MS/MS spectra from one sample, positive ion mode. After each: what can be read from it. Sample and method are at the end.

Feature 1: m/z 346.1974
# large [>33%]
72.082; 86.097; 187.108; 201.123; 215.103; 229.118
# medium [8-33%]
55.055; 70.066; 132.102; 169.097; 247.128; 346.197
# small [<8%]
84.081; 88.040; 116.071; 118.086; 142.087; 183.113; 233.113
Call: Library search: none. No formula scored well. Low-mass fragments fit 142.087 C7H12NO2+, 132.102 C6H14NO2+, 118.086 C5H12NO2+, 88.040 C3H6NO2+, 86.097 C5H12N+. Often a marker: 86.097 (leucine or isoleucine immonium); isomers are possible. RT = 1.9 min

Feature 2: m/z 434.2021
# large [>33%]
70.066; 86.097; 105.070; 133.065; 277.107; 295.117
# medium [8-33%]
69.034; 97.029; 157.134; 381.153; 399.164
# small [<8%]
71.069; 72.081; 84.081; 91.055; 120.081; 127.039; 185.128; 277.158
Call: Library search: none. No formula scored well. Low-mass fragments fit 157.134 C8H17N2O+, 133.065 C9H9O+, 127.039 C6H7O3+, 105.070 C8H9+, 97.029 C5H5O2+, 91.055 C7H7+, 86.097 C5H12N+, 84.081 C5H10N+. Often a marker: 86.097 (leucine or isoleucine immonium); isomers are possible. RT = 1.9 min

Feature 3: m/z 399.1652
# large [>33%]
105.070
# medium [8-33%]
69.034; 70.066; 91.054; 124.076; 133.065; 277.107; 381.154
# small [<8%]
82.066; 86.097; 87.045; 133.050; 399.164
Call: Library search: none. No formula scored well. Low-mass fragments fit 133.065 C9H9O+, 133.050 C5H9O4+, 124.076 C7H10NO+, 105.070 C8H9+, 91.054 C7H7+, 86.097 C5H12N+, 82.066 C5H8N+. RT = 1.9 min

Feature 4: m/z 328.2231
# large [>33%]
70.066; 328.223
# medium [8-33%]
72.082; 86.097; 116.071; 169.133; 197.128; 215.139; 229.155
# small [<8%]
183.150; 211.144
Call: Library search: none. No formula scored well. Low-mass fragments fit 169.133 C9H17N2O+, 116.071 C5H10NO2+, 86.097 C5H12N+. RT = 1.9 min

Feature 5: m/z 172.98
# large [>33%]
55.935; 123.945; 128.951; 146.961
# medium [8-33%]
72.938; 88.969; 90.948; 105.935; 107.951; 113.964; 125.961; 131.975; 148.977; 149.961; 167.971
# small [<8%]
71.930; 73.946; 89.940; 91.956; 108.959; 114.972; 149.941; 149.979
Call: Likely inorganic or metal-containing ion. RT = 1.9 min

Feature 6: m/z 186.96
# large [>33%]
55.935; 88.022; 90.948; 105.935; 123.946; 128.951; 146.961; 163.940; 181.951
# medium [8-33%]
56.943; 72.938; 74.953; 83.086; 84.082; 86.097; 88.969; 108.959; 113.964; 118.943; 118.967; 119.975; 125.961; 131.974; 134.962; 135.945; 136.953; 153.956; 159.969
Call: Likely inorganic or metal-containing ion. RT = 1.9 min

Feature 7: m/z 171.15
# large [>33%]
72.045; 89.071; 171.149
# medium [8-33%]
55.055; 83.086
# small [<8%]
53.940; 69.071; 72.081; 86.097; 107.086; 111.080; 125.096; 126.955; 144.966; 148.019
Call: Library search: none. No formula scored well. Low-mass fragments fit 125.096 C8H13O+, 111.080 C7H11O+, 89.071 C3H9N2O+, 86.097 C5H12N+, 83.086 C6H11+, 72.081 C4H10N+. RT = 2.0 min

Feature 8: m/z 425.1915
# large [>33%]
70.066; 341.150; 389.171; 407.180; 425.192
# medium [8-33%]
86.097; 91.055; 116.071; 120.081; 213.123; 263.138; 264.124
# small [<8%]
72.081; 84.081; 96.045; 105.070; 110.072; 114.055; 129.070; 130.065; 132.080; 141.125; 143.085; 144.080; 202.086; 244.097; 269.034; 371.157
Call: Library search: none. No formula scored well. Low-mass fragments fit 143.085 C11H11+, 130.065 C9H8N+, 120.081 C8H10N+, 116.071 C5H10NO2+, 114.055 C5H8NO2+, 110.072 C5H8N3+, 105.070 C8H9+, 96.045 C5H6NO+, 91.055 C7H7+, 86.097 C5H12N+, 84.081 C5H10N+. Often a marker: 120.081 (phenylalanine immonium), 91.055 (benzyl or tropylium), 86.097 (leucine or isoleucine immonium); isomers are possible. RT = 2.0 min

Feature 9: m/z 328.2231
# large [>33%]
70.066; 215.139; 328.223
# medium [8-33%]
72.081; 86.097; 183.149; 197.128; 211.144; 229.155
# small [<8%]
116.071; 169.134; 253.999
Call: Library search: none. No formula scored well. Low-mass fragments fit 169.134 C9H17N2O+, 86.097 C5H12N+. Often a marker: 86.097 (leucine or isoleucine immonium); isomers are possible. RT = 2.0 min

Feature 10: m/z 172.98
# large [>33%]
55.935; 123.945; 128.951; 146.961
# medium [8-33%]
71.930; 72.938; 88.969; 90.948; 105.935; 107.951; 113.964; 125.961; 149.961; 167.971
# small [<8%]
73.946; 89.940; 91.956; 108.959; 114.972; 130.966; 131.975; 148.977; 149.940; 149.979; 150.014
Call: Likely inorganic or metal-containing ion. RT = 2.0 min

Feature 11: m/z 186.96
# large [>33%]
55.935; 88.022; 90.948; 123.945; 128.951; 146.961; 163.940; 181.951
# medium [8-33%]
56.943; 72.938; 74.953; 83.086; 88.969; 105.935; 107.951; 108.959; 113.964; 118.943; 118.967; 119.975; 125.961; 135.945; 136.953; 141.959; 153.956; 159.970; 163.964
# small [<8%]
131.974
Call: Likely inorganic or metal-containing ion. RT = 2.0 min

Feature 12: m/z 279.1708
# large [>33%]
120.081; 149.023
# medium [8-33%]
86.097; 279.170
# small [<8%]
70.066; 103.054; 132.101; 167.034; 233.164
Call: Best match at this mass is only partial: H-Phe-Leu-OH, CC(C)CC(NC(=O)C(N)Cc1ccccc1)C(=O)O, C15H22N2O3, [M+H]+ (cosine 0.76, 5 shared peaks). No formula scored well. Low-mass fragments fit 149.023 C8H5O3+, 120.081 C8H10N+, 103.054 C8H7+, 86.097 C5H12N+. Often a marker: 149.023 (phthalate), 120.081 (phenylalanine immonium), 86.097 (leucine or isoleucine immonium); isomers are possible. RT = 2.0 min

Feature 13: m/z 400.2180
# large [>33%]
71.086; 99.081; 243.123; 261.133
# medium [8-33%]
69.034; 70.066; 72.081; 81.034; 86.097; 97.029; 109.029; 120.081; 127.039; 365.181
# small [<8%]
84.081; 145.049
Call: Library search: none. No formula scored well. Low-mass fragments fit 127.039 C6H7O3+, 120.081 C8H10N+, 109.029 C6H5O2+, 99.081 C6H11O+, 97.029 C5H5O2+, 86.097 C5H12N+, 81.034 C5H5O+. RT = 2.0 min

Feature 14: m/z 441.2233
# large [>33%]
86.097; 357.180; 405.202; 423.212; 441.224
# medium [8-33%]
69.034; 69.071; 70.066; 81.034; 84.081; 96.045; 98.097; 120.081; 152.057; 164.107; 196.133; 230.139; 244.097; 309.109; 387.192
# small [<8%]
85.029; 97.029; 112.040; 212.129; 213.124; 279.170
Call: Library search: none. No formula scored well. Low-mass fragments fit 164.107 C10H14NO+, 120.081 C8H10N+, 98.097 C6H12N+, 96.045 C5H6NO+, 86.097 C5H12N+, 85.029 C4H5O2+, 84.081 C5H10N+. Often a marker: 86.097 (leucine or isoleucine immonium); isomers are possible. RT = 2.0 min

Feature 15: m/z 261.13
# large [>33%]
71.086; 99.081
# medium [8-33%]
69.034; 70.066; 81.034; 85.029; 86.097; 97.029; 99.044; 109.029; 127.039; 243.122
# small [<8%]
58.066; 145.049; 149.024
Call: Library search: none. No formula scored well. Low-mass fragments fit 99.081 C6H11O+. RT = 2.0 min

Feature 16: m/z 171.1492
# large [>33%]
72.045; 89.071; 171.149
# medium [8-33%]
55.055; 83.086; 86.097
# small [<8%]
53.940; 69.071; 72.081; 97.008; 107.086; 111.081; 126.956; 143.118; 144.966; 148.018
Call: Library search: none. No formula scored well. Low-mass fragments fit 143.118 C7H15N2O+, 111.081 C7H11O+, 89.071 C3H9N2O+, 83.086 C6H11+. RT = 2.0 min

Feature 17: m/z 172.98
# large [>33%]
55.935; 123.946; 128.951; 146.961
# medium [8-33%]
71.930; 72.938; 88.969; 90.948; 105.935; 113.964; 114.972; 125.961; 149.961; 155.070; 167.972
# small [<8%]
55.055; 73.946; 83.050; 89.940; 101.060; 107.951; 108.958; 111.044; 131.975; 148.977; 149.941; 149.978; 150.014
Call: Likely inorganic or metal-containing ion. RT = 2.1 min

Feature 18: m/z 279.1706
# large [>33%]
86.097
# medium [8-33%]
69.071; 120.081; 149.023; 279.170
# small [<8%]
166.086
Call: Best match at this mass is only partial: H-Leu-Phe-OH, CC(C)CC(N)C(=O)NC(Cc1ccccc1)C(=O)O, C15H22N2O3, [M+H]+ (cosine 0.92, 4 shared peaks). No formula scored well. Low-mass fragments fit 149.023 C8H5O3+, 120.081 C8H10N+, 86.097 C5H12N+. Often a marker: 149.023 (phthalate), 120.081 (phenylalanine immonium), 86.097 (leucine or isoleucine immonium); isomers are possible. RT = 2.1 min

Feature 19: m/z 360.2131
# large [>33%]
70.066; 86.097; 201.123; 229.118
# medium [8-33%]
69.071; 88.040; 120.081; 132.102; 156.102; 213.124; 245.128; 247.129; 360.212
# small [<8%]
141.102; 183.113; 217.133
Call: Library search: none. No formula scored well. Low-mass fragments fit 156.102 C8H14NO2+, 141.102 C7H13N2O+, 132.102 C6H14NO2+, 120.081 C8H10N+, 88.040 C3H6NO2+, 86.097 C5H12N+. Often a marker: 86.097 (leucine or isoleucine immonium); isomers are possible. RT = 2.1 min

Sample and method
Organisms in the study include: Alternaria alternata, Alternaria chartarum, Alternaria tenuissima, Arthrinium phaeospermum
MS platform: Q Exactive Plus
Preparation in this study: Fungal cultures extracted; UHPLC-HRMS with data-dependent MS2 on a Q Exactive Plus, C18 column.
Method: UHPLC-HRMS ddMS2 C18 Q Exactive Plus
Title: environmental fungi dataset 01
Tags: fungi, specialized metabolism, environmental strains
